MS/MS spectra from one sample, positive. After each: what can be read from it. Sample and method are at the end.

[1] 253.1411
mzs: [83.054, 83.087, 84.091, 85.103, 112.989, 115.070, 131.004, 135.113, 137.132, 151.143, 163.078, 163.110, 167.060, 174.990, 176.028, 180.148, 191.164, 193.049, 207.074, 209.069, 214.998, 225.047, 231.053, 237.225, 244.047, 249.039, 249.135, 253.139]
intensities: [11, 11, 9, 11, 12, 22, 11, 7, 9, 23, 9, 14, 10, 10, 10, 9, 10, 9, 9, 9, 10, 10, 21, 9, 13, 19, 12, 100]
Ion formula probably C12H22NaO4+. A better scan would help confirm this. Some main peaks are unassigned, so the spectrum may be mixed. Elutes at 5.0 min.

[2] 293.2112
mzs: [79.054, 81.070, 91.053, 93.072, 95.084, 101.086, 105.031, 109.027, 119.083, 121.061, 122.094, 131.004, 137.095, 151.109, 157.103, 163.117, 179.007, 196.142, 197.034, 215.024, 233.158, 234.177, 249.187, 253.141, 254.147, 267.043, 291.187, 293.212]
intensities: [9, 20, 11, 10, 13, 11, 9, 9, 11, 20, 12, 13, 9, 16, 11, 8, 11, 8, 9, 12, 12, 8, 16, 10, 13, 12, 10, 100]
Low-mass fragments fit 81.070 C6H9+, 79.054 C6H7+. Formula: undetermined. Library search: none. Elutes at 5.0 min.

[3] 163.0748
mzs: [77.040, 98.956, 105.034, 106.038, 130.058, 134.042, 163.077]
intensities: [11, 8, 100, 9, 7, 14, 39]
assignment: [null, null, "C7H5O+ (loss of C3H6O)", null, null, null, "C10H11O2+ precursor"]
Ion formula probably C10H11O2+. A better scan would help confirm this. Elutes at 4.7 min.
Structure candidates for C10H10O2 [M+H]+, most likely first: Benzoylacetone, CC(=O)CC(=O)c1ccccc1 0.39 | Allyl benzoate, C=CCOC(=O)c1ccccc1 0.08 | not listed 0.53

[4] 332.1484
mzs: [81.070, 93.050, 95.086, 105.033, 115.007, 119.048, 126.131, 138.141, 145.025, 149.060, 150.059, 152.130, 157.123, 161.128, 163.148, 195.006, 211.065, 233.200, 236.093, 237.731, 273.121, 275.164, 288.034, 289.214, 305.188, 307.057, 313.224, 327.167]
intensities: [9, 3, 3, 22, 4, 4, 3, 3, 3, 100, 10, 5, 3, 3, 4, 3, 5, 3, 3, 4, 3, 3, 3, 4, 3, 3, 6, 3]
assignment: ["C6H9+", null, null, "C7H5O+", null, "C8H7O+", null, null, null, "C9H9O2+ (loss of C9H13NO3)", null, null, null, null, "C12H19+ (loss of C6H3NO5)", null, null, null, null, null, null, null, null, null, null, null, null, null]
Composition C18H22NO5+; not identified further. A better scan would help confirm this. Elutes at 4.7 min.

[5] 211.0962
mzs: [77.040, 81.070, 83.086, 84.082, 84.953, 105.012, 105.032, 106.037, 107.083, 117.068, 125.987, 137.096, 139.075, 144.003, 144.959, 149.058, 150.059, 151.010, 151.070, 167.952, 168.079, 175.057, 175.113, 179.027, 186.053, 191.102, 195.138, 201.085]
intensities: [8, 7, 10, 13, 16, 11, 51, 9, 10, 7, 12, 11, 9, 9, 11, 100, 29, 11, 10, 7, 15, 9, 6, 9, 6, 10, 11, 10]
Mass differences fit C2H2O3 to 137.096. Low-mass fragments fit 139.075 C8H11O2+, 137.096 C9H13O+, 81.070 C6H9+. Formula: undetermined. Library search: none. Elutes at 4.7 min.

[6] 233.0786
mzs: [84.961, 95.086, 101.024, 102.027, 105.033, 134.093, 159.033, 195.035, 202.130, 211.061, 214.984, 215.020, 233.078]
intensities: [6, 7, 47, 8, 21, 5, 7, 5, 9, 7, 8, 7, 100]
assignment: [null, "C7H11+ (loss of C4H3NaO4)", "C4H5O3+ (loss of C7H9NaO)", null, "C7H5O+ (loss of C4H9NaO3)", null, null, null, null, null, null, null, "C11H14NaO4+ precursor"]
Ion formula probably C11H14NaO4+. A better scan would help confirm this. Elutes at 5.0 min.

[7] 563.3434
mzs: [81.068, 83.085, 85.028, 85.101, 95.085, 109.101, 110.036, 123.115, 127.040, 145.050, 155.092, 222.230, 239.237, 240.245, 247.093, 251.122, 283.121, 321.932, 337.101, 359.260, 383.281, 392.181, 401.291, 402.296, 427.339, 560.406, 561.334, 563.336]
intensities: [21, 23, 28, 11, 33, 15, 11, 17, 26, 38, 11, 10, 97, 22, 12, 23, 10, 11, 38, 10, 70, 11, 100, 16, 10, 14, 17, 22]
Mass differences fit C12H20O10 to 239.237. Low-mass fragments fit 155.092 C6H11N4O+, 109.101 C8H13+, 85.101 C6H13+, 85.028 C4H5O2+. Formula: undetermined. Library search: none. Elutes at 4.9 min.

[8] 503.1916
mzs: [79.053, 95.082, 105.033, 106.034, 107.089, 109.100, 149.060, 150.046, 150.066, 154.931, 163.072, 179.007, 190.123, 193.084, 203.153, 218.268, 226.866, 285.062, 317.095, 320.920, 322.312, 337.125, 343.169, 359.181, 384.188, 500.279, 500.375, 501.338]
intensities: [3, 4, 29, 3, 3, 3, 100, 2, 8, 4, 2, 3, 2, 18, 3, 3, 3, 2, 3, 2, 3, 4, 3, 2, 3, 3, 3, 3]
assignment: [null, null, "C7H5O+", null, null, null, "C9H9O2+", null, null, null, null, null, null, null, null, null, null, null, null, null, null, null, null, null, null, null, null, null]
Ion C26H31O10+, likely [M+H]+ of C26H30O10; structure open. A better scan would help confirm this. Elutes at 4.9 min.
Structure candidates for C26H30O10 [M+H]+, most likely first: O=C(CCC(=O)OCCOCCOC(=O)c1ccccc1)OCCOCCOC(=O)c1ccccc1 (in silico) 0.12 | not listed 0.88

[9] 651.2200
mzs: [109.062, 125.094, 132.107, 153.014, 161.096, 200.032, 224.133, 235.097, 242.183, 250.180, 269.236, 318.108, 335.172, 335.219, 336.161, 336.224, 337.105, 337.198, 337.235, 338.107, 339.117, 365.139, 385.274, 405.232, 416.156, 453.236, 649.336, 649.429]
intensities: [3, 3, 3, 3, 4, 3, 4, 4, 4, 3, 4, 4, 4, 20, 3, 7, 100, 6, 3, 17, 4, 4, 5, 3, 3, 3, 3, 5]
Composition C36H36NaO10+; not identified further. Elutes at 4.7 min.

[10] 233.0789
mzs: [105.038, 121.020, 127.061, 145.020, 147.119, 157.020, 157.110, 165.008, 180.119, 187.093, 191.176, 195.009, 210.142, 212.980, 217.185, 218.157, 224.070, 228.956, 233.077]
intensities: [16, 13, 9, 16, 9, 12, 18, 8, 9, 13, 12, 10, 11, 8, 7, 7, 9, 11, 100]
Ion formula probably C11H14NaO4+. A better scan would help confirm this. Elutes at 4.8 min.

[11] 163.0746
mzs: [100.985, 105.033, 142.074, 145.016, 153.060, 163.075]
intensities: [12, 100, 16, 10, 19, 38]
assignment: [null, "C7H5O+ (loss of C3H6O)", null, null, null, "C10H11O2+ precursor"]
Ion C10H11O2+, likely [M+H]+ of C10H10O2; structure open. A better scan would help confirm this. Elutes at 4.9 min.
Structure candidates for C10H10O2 [M+H]+, most likely first: Benzoylacetone, CC(=O)CC(=O)c1ccccc1 0.29 | Allyl benzoate, C=CCOC(=O)c1ccccc1 0.12 | 6-(furan-2-yl)hex-5-yn-2-one, CC(=O)CCC#Cc1ccco1 0.10 | not listed 0.49

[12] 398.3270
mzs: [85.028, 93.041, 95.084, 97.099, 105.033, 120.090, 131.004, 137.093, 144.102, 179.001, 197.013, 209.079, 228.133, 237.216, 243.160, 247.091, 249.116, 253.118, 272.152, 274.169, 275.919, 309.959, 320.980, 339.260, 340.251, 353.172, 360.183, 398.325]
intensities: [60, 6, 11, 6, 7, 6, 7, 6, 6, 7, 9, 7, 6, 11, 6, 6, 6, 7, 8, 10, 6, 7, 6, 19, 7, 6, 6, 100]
Composition C23H44NO4+; not identified further. A better scan would help confirm this. Elutes at 5.0 min.

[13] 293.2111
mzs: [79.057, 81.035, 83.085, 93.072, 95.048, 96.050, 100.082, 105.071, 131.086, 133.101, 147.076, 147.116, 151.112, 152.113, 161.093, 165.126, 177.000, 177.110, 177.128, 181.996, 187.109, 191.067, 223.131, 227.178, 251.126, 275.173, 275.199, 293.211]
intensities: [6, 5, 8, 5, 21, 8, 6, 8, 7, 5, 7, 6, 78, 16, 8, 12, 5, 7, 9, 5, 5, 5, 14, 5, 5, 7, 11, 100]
assignment: [null, null, "C6H11+", null, "C6H7O+ (loss of C12H22O2)", null, null, null, null, "C10H13+ (loss of C8H16O3)", null, "C11H15+ (loss of C7H14O3)", "C10H15O+ (loss of C8H14O2)", null, null, "C11H17O+ (loss of C7H12O2)", null, null, null, null, null, null, null, "C17H23+ (loss of CH6O3)", null, null, null, "C18H29O3+ precursor"]
Ion C18H29O3+, likely [M+H]+ of C18H28O3; structure open. Elutes at 4.9 min.
Structure candidates for C18H28O3 [M+H]+, most likely first: Mueggelone, CCC=CCC1OC1C=CC1CCCCCCCC(=O)O1 0.09 | not listed 0.91

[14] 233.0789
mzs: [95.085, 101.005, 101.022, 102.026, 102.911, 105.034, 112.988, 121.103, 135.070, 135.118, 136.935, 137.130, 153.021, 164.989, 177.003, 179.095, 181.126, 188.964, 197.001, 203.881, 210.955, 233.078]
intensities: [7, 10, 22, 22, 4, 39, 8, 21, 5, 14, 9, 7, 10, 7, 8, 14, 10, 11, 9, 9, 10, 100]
Ion formula probably C11H14NaO4+. A better scan would help confirm this. Elutes at 5.0 min.

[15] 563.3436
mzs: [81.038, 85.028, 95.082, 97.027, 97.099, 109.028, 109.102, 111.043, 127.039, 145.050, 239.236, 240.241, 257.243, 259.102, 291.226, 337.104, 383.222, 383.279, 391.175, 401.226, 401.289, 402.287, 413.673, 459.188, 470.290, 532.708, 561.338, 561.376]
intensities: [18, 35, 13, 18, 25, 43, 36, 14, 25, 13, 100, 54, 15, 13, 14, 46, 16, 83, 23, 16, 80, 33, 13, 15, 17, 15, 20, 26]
Mass differences fit C6H10O5 to 401.289, C6H12O6 to 383.279. Low-mass fragments fit 145.050 C6H9O4+, 127.039 C6H7O3+, 109.028 C6H5O2+, 85.028 C4H5O2+. Formula: undetermined. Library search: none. Elutes at 5.0 min.

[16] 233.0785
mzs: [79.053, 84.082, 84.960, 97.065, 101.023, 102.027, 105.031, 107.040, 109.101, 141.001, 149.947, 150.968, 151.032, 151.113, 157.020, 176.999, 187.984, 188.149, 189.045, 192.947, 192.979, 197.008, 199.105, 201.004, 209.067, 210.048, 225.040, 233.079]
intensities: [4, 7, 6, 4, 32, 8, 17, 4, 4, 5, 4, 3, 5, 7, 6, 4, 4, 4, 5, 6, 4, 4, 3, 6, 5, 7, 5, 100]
Low-mass fragments fit 109.101 C8H13+, 101.023 C4H5O3+. Formula: undetermined. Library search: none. Elutes at 5.0 min.

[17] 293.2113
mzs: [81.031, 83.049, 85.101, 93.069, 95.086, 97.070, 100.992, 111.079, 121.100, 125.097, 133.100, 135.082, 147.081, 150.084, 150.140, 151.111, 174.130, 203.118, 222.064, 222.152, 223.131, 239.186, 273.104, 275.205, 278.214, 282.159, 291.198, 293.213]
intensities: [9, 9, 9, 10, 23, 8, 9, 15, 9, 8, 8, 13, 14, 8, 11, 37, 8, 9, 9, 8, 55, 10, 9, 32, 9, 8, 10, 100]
Low-mass fragments fit 151.111 C10H15O+, 85.101 C6H13+, 83.049 C5H7O+. Formula: undetermined. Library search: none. Elutes at 4.9 min.

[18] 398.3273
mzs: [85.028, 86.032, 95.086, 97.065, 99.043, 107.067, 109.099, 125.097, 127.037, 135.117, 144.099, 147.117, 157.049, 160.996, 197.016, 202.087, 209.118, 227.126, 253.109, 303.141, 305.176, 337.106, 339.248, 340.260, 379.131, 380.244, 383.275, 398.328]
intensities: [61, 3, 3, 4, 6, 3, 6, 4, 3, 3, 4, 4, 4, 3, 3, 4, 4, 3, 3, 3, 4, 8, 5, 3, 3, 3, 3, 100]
Low-mass fragments fit 157.049 C7H9O4+, 147.117 C11H15+, 97.065 C6H9O+, 85.028 C4H5O2+. Tentative formulas, best first: C23H44NO4+, score 0.20. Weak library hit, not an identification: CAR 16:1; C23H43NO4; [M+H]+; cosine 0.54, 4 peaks. Elutes at 5.0 min.

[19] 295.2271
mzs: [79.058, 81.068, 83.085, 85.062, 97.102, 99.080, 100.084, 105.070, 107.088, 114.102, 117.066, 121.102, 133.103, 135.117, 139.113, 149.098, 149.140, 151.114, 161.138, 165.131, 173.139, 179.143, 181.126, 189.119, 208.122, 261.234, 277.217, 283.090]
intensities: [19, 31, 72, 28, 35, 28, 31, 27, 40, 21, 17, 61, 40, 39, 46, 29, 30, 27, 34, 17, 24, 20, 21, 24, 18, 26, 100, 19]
Composition C18H31O3+; not identified further. Some main peaks are unassigned, so the spectrum may be mixed. Elutes at 4.6 min.

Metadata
Species: Homo sapiens
Acquired on: maXis
Study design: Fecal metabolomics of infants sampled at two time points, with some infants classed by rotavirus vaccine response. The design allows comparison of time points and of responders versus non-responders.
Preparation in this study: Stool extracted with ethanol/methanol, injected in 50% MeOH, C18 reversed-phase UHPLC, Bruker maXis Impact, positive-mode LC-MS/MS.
Run details: extract: ethanol extraction; material: stool; recent antibiotic use: <1 week
Data set: CMI - UVA Fecal Metabolomics 10.11.2018
Keywords: CMI, GNPS, Fecal, Metabolomics
